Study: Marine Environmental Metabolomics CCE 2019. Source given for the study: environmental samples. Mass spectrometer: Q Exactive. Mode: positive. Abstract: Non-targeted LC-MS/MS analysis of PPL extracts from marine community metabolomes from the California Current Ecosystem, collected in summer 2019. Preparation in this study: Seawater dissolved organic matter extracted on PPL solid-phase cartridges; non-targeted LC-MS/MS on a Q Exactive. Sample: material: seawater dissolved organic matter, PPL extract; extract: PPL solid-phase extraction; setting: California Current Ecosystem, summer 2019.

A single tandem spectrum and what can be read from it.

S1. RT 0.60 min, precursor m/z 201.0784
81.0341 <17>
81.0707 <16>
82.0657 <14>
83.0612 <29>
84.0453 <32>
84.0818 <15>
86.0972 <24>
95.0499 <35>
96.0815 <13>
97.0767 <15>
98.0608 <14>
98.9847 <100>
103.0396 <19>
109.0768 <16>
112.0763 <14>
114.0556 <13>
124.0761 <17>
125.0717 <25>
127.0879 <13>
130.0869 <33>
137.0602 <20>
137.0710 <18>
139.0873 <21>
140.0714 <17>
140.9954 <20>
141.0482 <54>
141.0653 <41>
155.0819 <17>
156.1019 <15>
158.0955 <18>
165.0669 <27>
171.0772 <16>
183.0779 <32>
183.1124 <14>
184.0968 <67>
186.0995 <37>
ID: Low-mass fragments fit 140.0714 C7H10NO2+, 139.0873 C7H11N2O+, 137.0710 C7H9N2O+, 137.0602 C8H9O2+, 125.0717 C6H9N2O+, 124.0761 C7H10NO+, 112.0763 C6H10NO+, 109.0768 C6H9N2+, 98.0608 C5H8NO+, 97.0767 C5H9N2+, 96.0815 C6H10N+, 95.0499 C6H7O+, 86.0972 C5H12N+, 82.0657 C5H8N+, 81.0341 C5H5O+. Formula: undetermined. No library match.
